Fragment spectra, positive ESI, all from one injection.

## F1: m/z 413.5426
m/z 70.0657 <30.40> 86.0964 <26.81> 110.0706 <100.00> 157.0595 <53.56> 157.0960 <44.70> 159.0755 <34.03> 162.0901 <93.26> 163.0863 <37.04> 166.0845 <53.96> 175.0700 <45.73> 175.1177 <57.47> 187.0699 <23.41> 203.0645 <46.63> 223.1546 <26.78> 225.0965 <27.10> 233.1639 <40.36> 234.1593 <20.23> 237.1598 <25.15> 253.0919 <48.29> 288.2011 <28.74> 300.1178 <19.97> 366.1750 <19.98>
Low-mass fragments fit 86.0964 C5H12N+, 70.0657 C4H8N+. Possible markers: 86.0964 (leucine or isoleucine immonium), 70.0657 (proline immonium). Formula: undetermined. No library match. Retention time: 3.8 min.

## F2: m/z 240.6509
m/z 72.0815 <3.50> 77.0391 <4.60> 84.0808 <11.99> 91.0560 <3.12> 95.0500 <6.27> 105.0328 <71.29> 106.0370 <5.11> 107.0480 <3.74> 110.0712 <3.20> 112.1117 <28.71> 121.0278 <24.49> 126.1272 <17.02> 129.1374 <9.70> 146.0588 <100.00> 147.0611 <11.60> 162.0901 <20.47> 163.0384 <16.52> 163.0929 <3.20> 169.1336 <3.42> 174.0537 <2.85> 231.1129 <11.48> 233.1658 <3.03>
Formula: undetermined. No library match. Retention time: 3.8 min.

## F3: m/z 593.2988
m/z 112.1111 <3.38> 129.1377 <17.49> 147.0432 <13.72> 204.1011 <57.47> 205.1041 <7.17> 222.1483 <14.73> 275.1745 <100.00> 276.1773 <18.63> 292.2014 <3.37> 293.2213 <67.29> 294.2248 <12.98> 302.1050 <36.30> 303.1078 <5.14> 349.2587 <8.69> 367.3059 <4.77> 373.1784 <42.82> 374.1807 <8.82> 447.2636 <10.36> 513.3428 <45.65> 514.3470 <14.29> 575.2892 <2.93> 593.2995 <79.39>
Mass differences fit SO3 to 513.3428. Low-mass fragments fit 129.1377 C7H17N2+. Formula: undetermined. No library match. Retention time: 3.9 min.

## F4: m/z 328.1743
m/z 84.0806 <23.75>[C5H10N+] 86.0958 <22.84>[C5H12N+] 105.0333 <9.46>[C7H5O+] 110.0704 <100.00>[C5H8N3+] 120.0806 <17.02>[C8H10N+] 129.1019 <76.71>[C6H13N2O+] 130.0643 <45.51>[C9H8N+] 132.0811 <18.20>[C9H10N+] 156.0754 <59.81> 159.0900 <36.94>[C10H11N2+] 165.0747 <8.19> 170.0605 <16.02> 190.0598 <14.01>[C9H13KNO+] 207.0894 <15.06>[C9H16KN2O+] 225.0993 <6.96> 226.1175 <11.29> 235.0824 <19.57> 236.0632 <12.92> 253.0926 <32.62> 270.1225 <14.33>[C15H21KNO+] 272.1225 <14.25> 315.1652 <11.79>
Best ion formula, uncertain: C17H27KN3O+. Another ion of the same compound would help confirm this. Retention time: 3.9 min.

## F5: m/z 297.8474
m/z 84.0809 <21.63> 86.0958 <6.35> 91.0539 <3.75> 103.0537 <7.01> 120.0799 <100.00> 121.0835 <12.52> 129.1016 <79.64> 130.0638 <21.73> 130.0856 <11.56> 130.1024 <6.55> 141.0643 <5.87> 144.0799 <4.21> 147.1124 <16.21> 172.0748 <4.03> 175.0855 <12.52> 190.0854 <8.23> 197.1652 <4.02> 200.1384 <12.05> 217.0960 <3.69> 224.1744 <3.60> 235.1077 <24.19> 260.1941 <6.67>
Low-mass fragments fit 86.0958 C5H12N+, 84.0809 C5H10N+. Possible markers: 84.0809 (lysine or pipecolate immonium). Formula: undetermined. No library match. Retention time: 3.9 min.

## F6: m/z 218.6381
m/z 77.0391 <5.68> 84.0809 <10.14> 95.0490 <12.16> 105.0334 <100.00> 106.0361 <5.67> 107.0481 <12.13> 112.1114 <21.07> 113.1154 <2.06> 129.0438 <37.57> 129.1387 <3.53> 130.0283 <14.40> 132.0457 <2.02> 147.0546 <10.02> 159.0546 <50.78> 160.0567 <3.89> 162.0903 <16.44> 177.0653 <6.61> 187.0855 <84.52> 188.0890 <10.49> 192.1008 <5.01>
Formula: undetermined. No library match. Retention time: 3.9 min.

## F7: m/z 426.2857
m/z 86.0977 <5.11> 105.0319 <11.44>[C7H5O+] 110.0709 <8.80>[C5H8N3+] 112.1108 <4.36>[C7H14N+] 119.0604 <7.02>[C7H7N2+] 120.0434 <28.12>[C7H6NO+] 120.0804 <9.73>[C8H10N+] 121.0825 <3.77> 129.1026 <10.20>[C6H13N2O+] 129.1380 <10.56>[C7H17N2+] 134.0594 <5.24>[C8H8NO+] 143.1133 <3.64> 162.0904 <100.00>[C10H12NO+] 163.0908 <13.01> 176.1064 <6.71>[C11H14NO+] 177.1010 <93.21>[C10H13N2O+] 178.1059 <8.06> 233.1633 <56.88>[C14H21N2O+] 234.1672 <7.46> 248.1749 <42.65> 249.1758 <10.06> 426.2860 <13.01>[precursor]
Ion C24H36N5O2+, likely [M+H]+ of C24H35N5O2; structure open. A better scan would help confirm this. Retention time: 4.0 min.

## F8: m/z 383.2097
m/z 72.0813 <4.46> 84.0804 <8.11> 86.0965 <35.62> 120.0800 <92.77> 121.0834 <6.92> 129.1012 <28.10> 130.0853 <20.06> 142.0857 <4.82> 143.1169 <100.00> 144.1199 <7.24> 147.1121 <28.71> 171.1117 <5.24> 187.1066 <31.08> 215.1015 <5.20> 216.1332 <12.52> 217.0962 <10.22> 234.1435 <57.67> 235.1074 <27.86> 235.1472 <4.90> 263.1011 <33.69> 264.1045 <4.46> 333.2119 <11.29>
Low-mass fragments fit 120.0800 C8H10N+, 86.0965 C5H12N+, 84.0804 C5H10N+. Possible markers: 120.0800 (phenylalanine immonium), 86.0965 (leucine or isoleucine immonium). Formula: undetermined. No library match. Retention time: 4.0 min.

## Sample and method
Source given for the study: food metagenome
MS platform: maXis
Run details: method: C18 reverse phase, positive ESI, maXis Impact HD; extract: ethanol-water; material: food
Title: GFOP - Food - Plate1-26;28
